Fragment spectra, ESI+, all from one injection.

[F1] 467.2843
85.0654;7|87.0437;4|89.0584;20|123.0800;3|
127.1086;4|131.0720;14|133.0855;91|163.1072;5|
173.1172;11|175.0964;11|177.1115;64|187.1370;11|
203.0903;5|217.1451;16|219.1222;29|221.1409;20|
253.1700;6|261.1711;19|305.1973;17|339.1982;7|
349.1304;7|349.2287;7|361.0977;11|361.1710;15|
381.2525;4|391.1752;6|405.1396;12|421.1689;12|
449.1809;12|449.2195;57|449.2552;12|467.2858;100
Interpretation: Tentative composition C22H43O10+. RT = 4.7 min

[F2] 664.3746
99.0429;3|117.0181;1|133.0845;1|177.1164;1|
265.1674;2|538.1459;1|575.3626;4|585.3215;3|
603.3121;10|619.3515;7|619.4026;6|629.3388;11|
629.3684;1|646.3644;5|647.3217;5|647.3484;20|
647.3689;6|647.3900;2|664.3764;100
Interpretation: Losses from the precursor: NH3 to 647.3484, H2O to 646.3644, H2O + NH3 to 629.3388, CH3NO to 619.3515. Formula candidates: C41H50N3O5+ 0.72. Assuming C41H50N3O5+: assigned ions: 647.3484 C41H47N2O5+, 646.3644 C41H48N3O4+, 629.3388 C41H45N2O4+, 619.3515 C40H47N2O4+, 603.3121 C40H43O5+, 575.3626 C39H47N2O2+, 265.1674 C18H21N2+, 117.0181 C4H5O4+, 99.0429 C5H7O2+. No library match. RT = 4.7 min

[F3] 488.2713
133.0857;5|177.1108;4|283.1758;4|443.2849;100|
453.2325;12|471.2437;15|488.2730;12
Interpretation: Losses from the precursor: NH3 to 471.2437, H2O + NH3 to 453.2325. Formula candidates: C22H44NNaO7P+ 0.26. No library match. RT = 4.7 min

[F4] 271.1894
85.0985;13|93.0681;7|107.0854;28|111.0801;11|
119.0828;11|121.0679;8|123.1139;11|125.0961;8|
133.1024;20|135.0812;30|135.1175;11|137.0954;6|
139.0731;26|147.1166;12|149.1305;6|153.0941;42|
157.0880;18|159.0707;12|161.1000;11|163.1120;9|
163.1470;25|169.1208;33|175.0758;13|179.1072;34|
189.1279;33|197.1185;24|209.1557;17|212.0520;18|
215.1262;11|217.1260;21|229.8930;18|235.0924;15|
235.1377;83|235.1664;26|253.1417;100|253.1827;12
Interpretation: Tentative composition C15H27O4+. Another ion of the same compound would help confirm this. RT = 4.9 min

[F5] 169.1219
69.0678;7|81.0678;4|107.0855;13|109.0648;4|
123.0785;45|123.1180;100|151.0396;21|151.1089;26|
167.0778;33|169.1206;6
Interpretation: Tentative composition C10H17O2+. This spectrum alone may not be enough to confirm it. RT = 4.9 min

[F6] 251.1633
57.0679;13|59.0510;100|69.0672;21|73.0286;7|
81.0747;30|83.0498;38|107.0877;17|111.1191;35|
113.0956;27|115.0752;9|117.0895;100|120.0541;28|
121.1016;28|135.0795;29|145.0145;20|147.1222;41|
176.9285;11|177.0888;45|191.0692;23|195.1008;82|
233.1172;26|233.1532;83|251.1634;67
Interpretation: Tentative composition C15H23O3+. RT = 5.0 min

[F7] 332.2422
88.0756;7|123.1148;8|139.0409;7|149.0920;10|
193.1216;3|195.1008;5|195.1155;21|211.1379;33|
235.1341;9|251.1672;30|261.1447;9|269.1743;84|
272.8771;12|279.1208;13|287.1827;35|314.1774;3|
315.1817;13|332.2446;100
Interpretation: Losses from the precursor: C2H7N to 287.1827. Low-mass fragments fit 88.0756 C4H10NO+. No confident formula. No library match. RT = 5.0 min

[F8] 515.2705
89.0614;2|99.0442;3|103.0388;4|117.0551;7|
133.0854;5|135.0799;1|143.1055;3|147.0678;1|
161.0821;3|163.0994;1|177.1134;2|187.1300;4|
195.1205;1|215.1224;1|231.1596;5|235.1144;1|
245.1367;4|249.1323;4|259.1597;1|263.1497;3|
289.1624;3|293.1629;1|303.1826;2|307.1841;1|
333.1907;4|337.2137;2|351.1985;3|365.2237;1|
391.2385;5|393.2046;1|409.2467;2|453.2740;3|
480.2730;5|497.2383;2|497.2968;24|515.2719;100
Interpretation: C22H43O13+; most likely C22H42O13 as [M+H]+. No structure assigned. Class: Carboxylic acids and derivatives. RT = 5.0 min.
Chance of each structure for C22H42O13 [M+H]+: O=C(O)CCOCCOCCOCCOCCOCCOCCOCCOCCOCCC(=O)O: 38%; COC(=O)COCCOCCOCCOCCOCCOCCOCCOCCOCCC(=O)O: 9%; COC(=O)COCCOCCOCCOCCOCCOCCOCCOCCOCC(=O)OC: 6%; COC(=O)CCOCCOCCOCCOCCOCCOCCOCCOCCOCC(=O)O: 5%; none of these: 42%
Peak formulas, by exact mass: 515.2719 = precursor; 351.1985 = C16H31O8+; 333.1907 = C16H29O7+; 289.1624 = C14H25O6+; 263.1497 = C12H23O6+; 249.1323 = C11H21O6+; 245.1367 = C12H21O5+; 231.1596 = C12H23O4+; 143.1055 = C8H15O2+; 135.0799 = C9H11O+; 133.0854 = C6H13O3+; 117.0551 = C5H9O3+; 103.0388 = C4H7O3+; 99.0442 = C5H7O2+

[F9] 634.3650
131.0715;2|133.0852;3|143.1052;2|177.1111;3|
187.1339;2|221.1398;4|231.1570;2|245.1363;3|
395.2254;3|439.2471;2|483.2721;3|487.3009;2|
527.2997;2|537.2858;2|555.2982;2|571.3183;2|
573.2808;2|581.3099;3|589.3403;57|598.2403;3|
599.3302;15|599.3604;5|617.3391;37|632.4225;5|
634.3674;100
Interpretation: Losses from the precursor: NH3 to 617.3391, CH3NO to 589.3403. Formula candidates: C31H53N3NaO9+ 0.29. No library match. RT = 5.1 min

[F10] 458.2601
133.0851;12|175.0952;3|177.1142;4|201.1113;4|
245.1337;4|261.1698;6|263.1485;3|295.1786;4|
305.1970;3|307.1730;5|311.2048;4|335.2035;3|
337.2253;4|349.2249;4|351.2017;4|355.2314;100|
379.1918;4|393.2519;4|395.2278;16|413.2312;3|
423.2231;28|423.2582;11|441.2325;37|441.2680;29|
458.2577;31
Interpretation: Losses from the precursor: NH3 to 441.2325, H2O + NH3 to 423.2231. Formula candidates: C23H37N3NaO5+ 0.09. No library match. RT = 5.1 min

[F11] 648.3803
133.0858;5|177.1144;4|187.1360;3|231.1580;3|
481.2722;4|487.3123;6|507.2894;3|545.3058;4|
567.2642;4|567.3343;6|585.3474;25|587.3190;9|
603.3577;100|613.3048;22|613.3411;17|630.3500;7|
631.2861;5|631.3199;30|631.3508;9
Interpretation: Losses from the precursor: H2O + NH3 to 613.3411, CH3NO to 603.3577. No confident formula. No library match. RT = 5.1 min

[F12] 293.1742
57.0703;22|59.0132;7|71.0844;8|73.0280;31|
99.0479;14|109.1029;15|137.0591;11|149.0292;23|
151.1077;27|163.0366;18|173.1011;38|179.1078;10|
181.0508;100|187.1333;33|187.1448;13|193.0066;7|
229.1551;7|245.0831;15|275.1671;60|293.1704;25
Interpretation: Tentative composition C17H25O4+. RT = 5.2 min

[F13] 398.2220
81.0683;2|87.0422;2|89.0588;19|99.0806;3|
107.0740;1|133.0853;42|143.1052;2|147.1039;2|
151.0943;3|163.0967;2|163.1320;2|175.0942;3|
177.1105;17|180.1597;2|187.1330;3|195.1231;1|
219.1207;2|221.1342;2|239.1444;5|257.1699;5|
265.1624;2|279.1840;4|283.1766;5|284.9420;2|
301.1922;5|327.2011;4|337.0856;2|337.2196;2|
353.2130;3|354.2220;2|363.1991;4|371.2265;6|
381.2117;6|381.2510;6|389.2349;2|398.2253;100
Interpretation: Low-mass fragments fit 99.0806 C6H11O+, 89.0588 C4H9O2+. Often a marker: 89.0588 (polyethylene glycol unit); isomers are possible. No confident formula. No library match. RT = 5.2 min

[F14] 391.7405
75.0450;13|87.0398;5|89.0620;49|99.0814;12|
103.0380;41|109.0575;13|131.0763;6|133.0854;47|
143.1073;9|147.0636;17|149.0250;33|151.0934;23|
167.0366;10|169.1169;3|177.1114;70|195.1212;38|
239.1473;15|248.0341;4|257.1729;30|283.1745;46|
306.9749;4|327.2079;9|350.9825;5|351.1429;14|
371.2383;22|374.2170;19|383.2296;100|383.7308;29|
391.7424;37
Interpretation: Low-mass fragments fit 143.1073 C8H15O2+, 103.0380 C4H7O3+. No confident formula. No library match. RT = 5.3 min

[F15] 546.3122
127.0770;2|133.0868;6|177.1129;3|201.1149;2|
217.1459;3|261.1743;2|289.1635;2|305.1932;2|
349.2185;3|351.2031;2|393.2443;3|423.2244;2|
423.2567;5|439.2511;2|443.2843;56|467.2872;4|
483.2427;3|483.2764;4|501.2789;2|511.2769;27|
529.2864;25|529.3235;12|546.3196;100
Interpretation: Losses from the precursor: NH3 to 529.2864. No confident formula. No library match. RT = 5.3 min

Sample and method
Organism: Escherichia coli
Acquired on: TripleTOF 6600
Strain: W3110
Time: 5 h (logarithmic phase)
Project: Multi-omics of E coli W3110 microbeMASST submission
Keywords: Lipidome, Metabolome, Growth phase, E. coli W3110
Repository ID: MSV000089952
